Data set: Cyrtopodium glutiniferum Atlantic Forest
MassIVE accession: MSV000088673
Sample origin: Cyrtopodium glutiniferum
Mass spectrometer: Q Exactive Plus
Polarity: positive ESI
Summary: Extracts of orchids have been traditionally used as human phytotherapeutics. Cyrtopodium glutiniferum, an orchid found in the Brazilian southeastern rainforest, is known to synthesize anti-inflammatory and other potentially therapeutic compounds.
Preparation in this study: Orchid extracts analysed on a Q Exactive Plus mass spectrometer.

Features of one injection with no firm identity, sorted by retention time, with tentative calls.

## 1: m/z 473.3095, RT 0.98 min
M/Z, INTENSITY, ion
473.308, 32, C21H41N6O6+ precursor
210.077, 62, C10H12NO4+
205.071, 40, C8H13O6+
187.061, 31, C8H11O5+
164.071, 61, C9H10NO2+
129.103, 30, C6H13N2O+
86.097, 100, C5H12N+
84.082, 31, C5H10N+
72.082, 73, C4H10N+
70.066, 44, C4H8N+
Annotation: Ion formula probably C21H41N6O6+. This spectrum alone may not be enough to confirm it.

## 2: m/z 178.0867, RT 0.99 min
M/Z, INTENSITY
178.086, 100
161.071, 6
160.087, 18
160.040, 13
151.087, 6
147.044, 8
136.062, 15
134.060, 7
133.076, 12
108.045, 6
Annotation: Ion C10H12NO2+, likely [M+H]+ of C10H11NO2; structure open.

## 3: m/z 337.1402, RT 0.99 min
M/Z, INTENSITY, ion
337.140, 100, C16H21N2O6+ precursor
319.129, 40, 
294.127, 29, 
235.055, 28, 
138.064, 31, 
137.060, 62, C8H9O2+
107.050, 79, C7H7O+
84.082, 35, C5H10N+
72.082, 28, C4H10N+
70.066, 70, C4H8N+
Annotation: Ion formula probably C16H21N2O6+. A better scan would help confirm this.

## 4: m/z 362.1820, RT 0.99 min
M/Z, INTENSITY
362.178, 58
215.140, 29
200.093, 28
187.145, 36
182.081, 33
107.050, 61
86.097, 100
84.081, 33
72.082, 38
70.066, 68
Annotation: Formula candidates: C16H28NO8+, score 0.60. Under C16H28NO8+: fragments: 200.093 C9H14NO4+, 182.081 C9H12NO3+, 107.050 C7H7O+.

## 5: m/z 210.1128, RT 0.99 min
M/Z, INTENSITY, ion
108.053, 10, 
107.050, 100, C7H7O+ (loss of C4H9NO2)
104.071, 48, C4H10NO2+ (loss of C7H6O)
87.045, 15, C4H7O2+ (loss of C7H9NO)
86.061, 7, C4H8NO+ (loss of C7H8O2)
Annotation: Ion C11H16NO3+, likely [M+H]+ of C11H15NO3; structure open.

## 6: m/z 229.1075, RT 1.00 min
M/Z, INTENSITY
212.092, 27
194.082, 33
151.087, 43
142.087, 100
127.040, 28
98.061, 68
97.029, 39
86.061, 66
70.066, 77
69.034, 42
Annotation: Low-mass fragments fit 151.087 C8H11N2O+, 127.040 C6H7O3+, 98.061 C5H8NO+, 97.029 C5H5O2+, 86.061 C4H8NO+, 70.066 C4H8N+, 69.034 C4H5O+.

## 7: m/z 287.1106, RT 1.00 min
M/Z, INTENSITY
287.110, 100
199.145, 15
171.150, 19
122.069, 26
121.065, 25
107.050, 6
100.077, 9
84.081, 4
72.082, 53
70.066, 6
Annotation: Low-mass fragments fit 121.065 C8H9O+, 107.050 C7H7O+, 100.077 C5H10NO+, 84.081 C5H10N+, 72.082 C4H10N+, 70.066 C4H8N+.

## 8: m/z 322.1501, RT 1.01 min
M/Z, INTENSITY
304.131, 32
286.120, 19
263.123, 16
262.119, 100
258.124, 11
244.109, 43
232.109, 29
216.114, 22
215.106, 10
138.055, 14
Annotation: No confident match or formula.

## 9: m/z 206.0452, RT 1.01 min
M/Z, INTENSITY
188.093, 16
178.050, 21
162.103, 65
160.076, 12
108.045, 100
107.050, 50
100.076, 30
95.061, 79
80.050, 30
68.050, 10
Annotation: The ion is C10H8NO4+.

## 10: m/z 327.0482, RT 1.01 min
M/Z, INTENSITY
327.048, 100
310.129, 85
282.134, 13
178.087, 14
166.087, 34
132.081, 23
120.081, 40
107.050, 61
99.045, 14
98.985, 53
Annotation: Low-mass fragments fit 120.081 C8H10N+, 107.050 C7H7O+, 99.045 C5H7O2+.

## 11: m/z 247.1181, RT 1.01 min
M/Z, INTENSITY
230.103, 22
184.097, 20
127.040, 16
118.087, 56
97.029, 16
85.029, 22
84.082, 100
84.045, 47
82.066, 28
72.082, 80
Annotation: Low-mass fragments fit 127.040 C6H7O3+, 118.087 C5H12NO2+, 97.029 C5H5O2+, 85.029 C4H5O2+, 84.082 C5H10N+, 84.045 C4H6NO+, 82.066 C5H8N+, 72.082 C4H10N+.

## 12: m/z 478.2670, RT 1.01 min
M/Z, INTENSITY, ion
478.268, 54, C23H36N5O6+ precursor
310.177, 69, C15H24N3O4+ (loss of C8H12N2O2)
213.124, 51, C10H17N2O3+
204.087, 18, C8H14NO5+
169.098, 26, C8H13N2O2+
141.103, 34, C7H13N2O+
138.055, 25, C7H8NO2+
126.055, 24, C6H8NO2+
98.061, 17, C5H8NO+
70.066, 100, C4H8N+
Annotation: [M+H]+ of C23H35N5O6; a weak lead is CC(N)C(=O)N1CCCC1C(=O)N1CCCC1C(=O)N1CCCC1C(=O)N1CCCC1C(=O)O or something close to it. Class: Polypeptides.
Structure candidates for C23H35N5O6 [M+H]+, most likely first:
CC(N)C(=O)N1CCCC1C(=O)N1CCCC1C(=O)N1CCCC1C(=O)N1CCCC1C(=O)O, p=43%
none of these, p=57%

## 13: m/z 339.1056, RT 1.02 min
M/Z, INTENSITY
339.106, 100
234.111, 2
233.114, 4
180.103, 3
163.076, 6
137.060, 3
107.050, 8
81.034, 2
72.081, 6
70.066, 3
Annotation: Low-mass fragments fit 107.050 C7H7O+, 81.034 C5H5O+, 72.081 C4H10N+, 70.066 C4H8N+.

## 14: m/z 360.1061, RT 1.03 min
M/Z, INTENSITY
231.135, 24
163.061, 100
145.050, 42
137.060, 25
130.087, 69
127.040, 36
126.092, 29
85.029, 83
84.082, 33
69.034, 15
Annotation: Formula candidates: C16H19NNaO7+, score 0.34; C11H23NO10P+, score 0.21. Low-mass fragments fit 130.087 C6H12NO2+, 127.040 C6H7O3+, 126.092 C7H12NO+, 85.029 C4H5O2+, 84.082 C5H10N+, 69.034 C4H5O+.

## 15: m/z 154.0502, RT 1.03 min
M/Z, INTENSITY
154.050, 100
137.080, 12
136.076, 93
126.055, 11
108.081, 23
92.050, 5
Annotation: Ion C7H8NO3+, likely [M+H]+ of C7H7NO3; structure open.

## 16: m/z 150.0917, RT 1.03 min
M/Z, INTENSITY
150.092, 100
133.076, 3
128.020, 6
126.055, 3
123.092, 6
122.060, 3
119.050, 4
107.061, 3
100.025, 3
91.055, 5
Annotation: The ion is C9H12NO+.

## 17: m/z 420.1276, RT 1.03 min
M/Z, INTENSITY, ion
420.128, 100, C15H27KNO10+ precursor
403.177, 9, 
337.143, 2, 
208.062, 2, C10H10NO4+
190.145, 5, C9H20NO3+
175.120, 6, 
120.081, 11, C8H10N+
116.071, 6, C5H10NO2+
72.082, 7, C4H10N+
70.066, 3, C4H8N+
Annotation: [M+K]+ of C15H27NO10; a weak lead is CC(C)(COC1OC(CO)C(O)C(O)C1O)C(O)C(=O)NCCC(=O)O or something close to it. Class: Fatty Acyls. Another ion of the same compound would help confirm this.

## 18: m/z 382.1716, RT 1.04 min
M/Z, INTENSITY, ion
221.122, 16, 
220.118, 100, C9H18NO5+ (loss of C6H10O5)
202.108, 17, C9H16NO4+ (loss of C6H12O6)
194.118, 9, C11H16NO2+ (loss of C4H12O8)
184.098, 11, C9H14NO3+ (loss of C6H14O7)
124.076, 6, C7H10NO+
116.035, 7, C4H6NO3+
98.024, 5, C4H4NO2+
90.056, 51, C3H8NO2+
70.066, 8, C4H8N+
Annotation: [M+H]+ of C15H27NO10; a weak lead is CC(C)(COC1OC(CO)C(O)C(O)C1O)C(O)C(=O)NCCC(=O)O or something close to it. Class: Fatty Acyls.
Structure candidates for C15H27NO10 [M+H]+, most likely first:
CC(C)(COC1OC(CO)C(O)C(O)C1O)C(O)C(=O)NCCC(=O)O, p=23%
none of these, p=77%

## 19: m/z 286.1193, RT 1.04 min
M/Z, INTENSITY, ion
286.120, 26, C15H16N3O3+ precursor
173.071, 6, 
162.076, 9, 
124.076, 5, C7H10NO+ (loss of C8H6N2O2)
122.069, 7, 
121.065, 100, C8H9O+ (loss of C7H7N3O2)
107.050, 30, C7H7O+ (loss of C8H9N3O2)
103.054, 6, C8H7+ (loss of C7H9N3O3)
93.070, 7, C7H9+ (loss of C8H7N3O3)
70.066, 16, C4H8N+
Annotation: Ion formula probably C15H16N3O3+.

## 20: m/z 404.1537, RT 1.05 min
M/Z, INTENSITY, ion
404.155, 100, C15H27NNaO10+ precursor
287.111, 10, 
242.100, 7, C9H17NNaO5+ (loss of C6H10O5)
137.060, 7, C8H9O2+
130.087, 15, C6H12NO2+
124.076, 4, C7H10NO+
107.050, 5, C7H7O+
100.076, 6, C5H10NO+
86.097, 7, C5H12N+
84.082, 8, C5H10N+
Annotation: [M+Na]+ of C15H27NO10; a weak lead is CC(C)(COC1OC(CO)C(O)C(O)C1O)C(O)C(=O)NCCC(=O)O or something close to it. Class: Fatty Acyls. Another ion of the same compound would help confirm this.

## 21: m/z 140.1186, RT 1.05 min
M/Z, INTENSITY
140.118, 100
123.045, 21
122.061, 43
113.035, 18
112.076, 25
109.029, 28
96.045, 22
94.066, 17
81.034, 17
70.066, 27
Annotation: Ion C7H14N3+, likely [M+H]+ of C7H13N3; structure open.

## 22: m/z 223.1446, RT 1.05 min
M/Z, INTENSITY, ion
223.144, 42, C12H19N2O2+ precursor
206.103, 49, 
188.092, 23, 
118.087, 42, C5H12NO2+ (loss of C7H7N)
108.045, 35, C6H6NO+ (loss of C6H13NO)
107.050, 100, C7H7O+ (loss of C5H12N2O)
100.076, 19, C5H10NO+ (loss of C7H9NO)
87.045, 38, C4H7O2+ (loss of C8H12N2)
86.061, 18, C4H8NO+ (loss of C8H11NO)
74.061, 23, C3H8NO+ (loss of C9H11NO)
Annotation: Ion formula probably C12H19N2O2+.

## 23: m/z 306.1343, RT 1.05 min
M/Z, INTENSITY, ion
306.135, 92, C16H20NO5+ precursor
219.175, 23, 
201.124, 30, 
174.075, 19, 
159.064, 46, 
158.061, 31, C10H8NO+ (loss of C6H12O4)
121.065, 100, C8H9O+ (loss of C8H11NO4)
107.050, 48, C7H7O+ (loss of C9H13NO4)
85.029, 20, C4H5O2+
70.066, 18, C4H8N+
Annotation: Ion formula probably C16H20NO5+.
Structure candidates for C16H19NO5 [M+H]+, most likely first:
Jiangrine A, O=Cc1ccc(C(O)C(O)CO)n1CCc1ccc(O)cc1, p=12%
none of these, p=88%

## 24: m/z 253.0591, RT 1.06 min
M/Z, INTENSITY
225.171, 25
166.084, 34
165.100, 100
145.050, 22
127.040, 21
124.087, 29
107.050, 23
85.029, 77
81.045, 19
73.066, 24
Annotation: Low-mass fragments fit 127.040 C6H7O3+, 124.087 C6H10N3+, 107.050 C7H7O+, 85.029 C4H5O2+, 81.045 C4H5N2+, 73.066 C4H9O+.

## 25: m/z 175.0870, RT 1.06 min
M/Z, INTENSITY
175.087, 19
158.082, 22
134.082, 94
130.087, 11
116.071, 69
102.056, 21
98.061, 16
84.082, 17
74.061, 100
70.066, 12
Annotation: The ion is C10H11N2O+. Another ion of the same compound would help confirm this. Some main peaks are unassigned, so the spectrum may be mixed.

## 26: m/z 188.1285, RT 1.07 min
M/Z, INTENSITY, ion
188.129, 6, C9H18NO3+ precursor
143.127, 13, 
142.123, 100, C8H16NO+ (loss of CH2O2)
126.092, 13, C7H12NO+ (loss of C2H6O2)
100.076, 9, C5H10NO+ (loss of C4H8O2)
86.061, 25, C4H8NO+ (loss of C5H10O2)
84.082, 13, C5H10N+ (loss of C4H8O3)
70.066, 5, C4H8N+ (loss of C5H10O3)
Annotation: Likely 4-methyl-2-(2-oxopropylamino)pentanoic acid, CC(=O)CNC(CC(C)C)C(=O)O or a close isomer (C9H17NO3, [M+H]+). Class: Carboxylic acids and derivatives.
Structure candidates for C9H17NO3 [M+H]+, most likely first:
4-methyl-2-(2-oxopropylamino)pentanoic acid, CC(=O)CNC(CC(C)C)C(=O)O, p=73%
CC(C)CC(NC(C)C=O)C(=O)O, p=6%
none of these, p=21%

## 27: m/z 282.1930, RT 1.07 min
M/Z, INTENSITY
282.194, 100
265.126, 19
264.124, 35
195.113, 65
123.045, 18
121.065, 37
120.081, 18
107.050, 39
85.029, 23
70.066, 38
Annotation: Low-mass fragments fit 120.081 C8H10N+, 70.066 C4H8N+.

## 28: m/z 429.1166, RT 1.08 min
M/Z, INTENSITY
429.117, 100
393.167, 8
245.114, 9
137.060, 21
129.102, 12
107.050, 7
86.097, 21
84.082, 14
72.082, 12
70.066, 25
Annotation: Low-mass fragments fit 129.102 C6H13N2O+, 107.050 C7H7O+, 86.097 C5H12N+, 84.082 C5H10N+, 70.066 C4H8N+.

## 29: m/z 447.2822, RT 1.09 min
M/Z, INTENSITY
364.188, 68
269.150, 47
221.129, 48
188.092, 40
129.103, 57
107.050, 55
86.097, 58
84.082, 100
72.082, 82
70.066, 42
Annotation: Low-mass fragments fit 129.103 C6H13N2O+, 107.050 C7H7O+, 86.097 C5H12N+, 84.082 C5H10N+, 72.082 C4H10N+.

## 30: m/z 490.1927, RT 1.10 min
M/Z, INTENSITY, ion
472.180, 54, 
310.129, 54, C15H20NO6+ (loss of C6H12O6)
215.140, 100, 
132.081, 63, C9H10N+
116.071, 90, C5H10NO2+
86.097, 84, C5H12N+
85.029, 30, C4H5O2+
84.082, 46, C5H10N+
72.082, 97, C4H10N+
70.066, 47, C4H8N+
Annotation: Ion formula probably C21H32NO12+.

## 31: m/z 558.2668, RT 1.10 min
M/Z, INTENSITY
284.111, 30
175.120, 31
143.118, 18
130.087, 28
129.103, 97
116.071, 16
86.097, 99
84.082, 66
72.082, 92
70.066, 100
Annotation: Low-mass fragments fit 143.118 C7H15N2O+, 130.087 C6H12NO2+, 129.103 C6H13N2O+, 86.097 C5H12N+, 84.082 C5H10N+, 72.082 C4H10N+, 70.066 C4H8N+.

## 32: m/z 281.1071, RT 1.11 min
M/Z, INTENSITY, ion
281.107, 94, C12H17N4O2S+ precursor
166.073, 11, 
165.078, 8, C7H9N4O+ (loss of C5H8OS)
124.083, 7, 
123.080, 100, C6H9N3+•
122.072, 25, C6H8N3+ (loss of C6H9NO2S)
107.050, 6, C7H7O+ (loss of C5H10N4OS)
81.045, 11, C4H5N2+
Annotation: [M+H]+ of C12H16N4O2S; a weak lead is Cc1ncc(Cn2c(C)c(CCO)sc2=O)c(N)n1 or something close to it.
Structure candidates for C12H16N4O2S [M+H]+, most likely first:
Cc1ncc(Cn2c(C)c(CCO)sc2=O)c(N)n1, p=38%
none of these, p=62%

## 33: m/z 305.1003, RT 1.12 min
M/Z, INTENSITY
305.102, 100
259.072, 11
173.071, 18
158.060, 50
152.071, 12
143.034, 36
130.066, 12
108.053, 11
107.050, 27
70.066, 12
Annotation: Low-mass fragments fit 158.060 C10H8NO+, 143.034 C6H7O4+, 130.066 C9H8N+, 107.050 C7H7O+.

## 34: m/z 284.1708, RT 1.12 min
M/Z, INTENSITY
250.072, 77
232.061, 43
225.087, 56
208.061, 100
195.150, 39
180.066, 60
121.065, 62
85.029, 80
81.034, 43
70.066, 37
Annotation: Low-mass fragments fit 81.034 C5H5O+, 70.066 C4H8N+.
